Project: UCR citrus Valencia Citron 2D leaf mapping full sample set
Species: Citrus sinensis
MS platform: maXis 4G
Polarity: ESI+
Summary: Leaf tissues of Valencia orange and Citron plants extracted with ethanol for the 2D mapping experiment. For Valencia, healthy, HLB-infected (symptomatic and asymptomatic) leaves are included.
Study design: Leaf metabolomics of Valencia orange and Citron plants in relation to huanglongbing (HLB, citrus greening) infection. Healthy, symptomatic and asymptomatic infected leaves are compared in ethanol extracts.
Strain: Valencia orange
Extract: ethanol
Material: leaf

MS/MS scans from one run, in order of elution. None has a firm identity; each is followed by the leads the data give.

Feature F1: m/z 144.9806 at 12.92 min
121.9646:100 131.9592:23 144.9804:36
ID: Likely inorganic or metal-containing ion. This scan alone may not settle the call. Estimated probability 0.77.

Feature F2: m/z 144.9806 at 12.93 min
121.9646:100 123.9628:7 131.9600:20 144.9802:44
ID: Likely inorganic or metal-containing ion. This scan alone may not settle the call. Estimated probability 0.77.

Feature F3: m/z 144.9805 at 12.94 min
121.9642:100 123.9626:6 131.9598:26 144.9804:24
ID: Likely inorganic or metal-containing ion. This scan alone may not settle the call. Estimated probability 0.76.

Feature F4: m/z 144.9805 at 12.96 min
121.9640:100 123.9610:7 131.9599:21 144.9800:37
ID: Likely inorganic or metal-containing ion. This scan alone may not settle the call. Estimated probability 0.75.

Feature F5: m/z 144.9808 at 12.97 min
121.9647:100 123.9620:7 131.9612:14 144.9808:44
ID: Likely inorganic or metal-containing ion. Estimated probability 0.80.

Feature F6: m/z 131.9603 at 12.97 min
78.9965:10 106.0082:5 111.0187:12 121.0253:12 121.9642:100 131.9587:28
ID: Likely inorganic or metal-containing ion. This scan alone may not settle the call. Estimated probability 0.78.

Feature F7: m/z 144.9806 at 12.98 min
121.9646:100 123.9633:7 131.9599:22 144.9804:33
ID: Likely inorganic or metal-containing ion. Estimated probability 0.80.

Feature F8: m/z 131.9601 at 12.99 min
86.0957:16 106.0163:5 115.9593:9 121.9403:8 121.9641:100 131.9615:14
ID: Likely inorganic or metal-containing ion. Estimated probability 0.80.

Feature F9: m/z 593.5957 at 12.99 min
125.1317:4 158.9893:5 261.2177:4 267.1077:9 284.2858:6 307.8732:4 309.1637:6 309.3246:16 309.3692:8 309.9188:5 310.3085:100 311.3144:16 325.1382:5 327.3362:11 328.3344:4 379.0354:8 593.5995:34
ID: Ion C38H77N2O2+, likely [M+H]+ of C38H76N2O2; structure open. This scan alone may not settle the call. Estimated probability 0.77.
Structure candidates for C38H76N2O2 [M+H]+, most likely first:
  CCCCCCCCCCCCCCCCCC(=O)NCCNC(=O)CCCCCCCCCCCCCCCCC, p=0.35
  CC(C)CCCCCCCCCCCCCCC(=O)NCCNC(=O)CCCCCCCCCCCCCCC(C)C, p=0.09
  other, p=0.56
Annotated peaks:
  593.5995: precursor
  327.3362: C20H43N2O+
  310.3085: C20H40NO+
  309.3246: C20H41N2+
  125.1317: C9H17+

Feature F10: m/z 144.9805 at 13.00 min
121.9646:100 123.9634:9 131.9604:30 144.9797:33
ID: Likely inorganic or metal-containing ion. Estimated probability 0.80.

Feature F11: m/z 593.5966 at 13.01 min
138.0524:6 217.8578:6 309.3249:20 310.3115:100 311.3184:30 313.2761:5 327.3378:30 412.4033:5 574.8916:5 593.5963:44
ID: [M+H]+ of C38H76N2O2; probably CCCCCCCCCCCCCCCCCC(=O)NCCNC(=O)CCCCCCCCCCCCCCCCC or a near isomer. Class: Fatty Acyls. Estimated probability 0.73.
Structure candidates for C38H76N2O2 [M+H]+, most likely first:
  CCCCCCCCCCCCCCCCCC(=O)NCCNC(=O)CCCCCCCCCCCCCCCCC, p=0.73
  other, p=0.27
Annotated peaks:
  593.5963: precursor
  327.3378: C20H43N2O+
  310.3115: C20H40NO+
  309.3249: C20H41N2+

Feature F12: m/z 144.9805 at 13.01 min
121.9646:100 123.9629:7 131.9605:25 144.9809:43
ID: Likely inorganic or metal-containing ion. Estimated probability 0.80.

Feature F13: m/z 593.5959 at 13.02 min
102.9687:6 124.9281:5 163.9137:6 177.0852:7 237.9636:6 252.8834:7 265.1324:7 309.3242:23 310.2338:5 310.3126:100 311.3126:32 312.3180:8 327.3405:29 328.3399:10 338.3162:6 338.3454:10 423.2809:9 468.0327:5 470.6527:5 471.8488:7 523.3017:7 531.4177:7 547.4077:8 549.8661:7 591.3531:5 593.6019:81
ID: Best ion formula, uncertain: C38H77N2O2+. This scan alone may not settle the call.

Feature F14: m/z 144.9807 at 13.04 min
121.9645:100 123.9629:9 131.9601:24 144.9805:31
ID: Likely inorganic or metal-containing ion. This scan alone may not settle the call. Estimated probability 0.77.

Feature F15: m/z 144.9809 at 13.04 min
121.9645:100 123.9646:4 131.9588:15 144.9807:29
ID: Likely inorganic or metal-containing ion. Estimated probability 0.80.
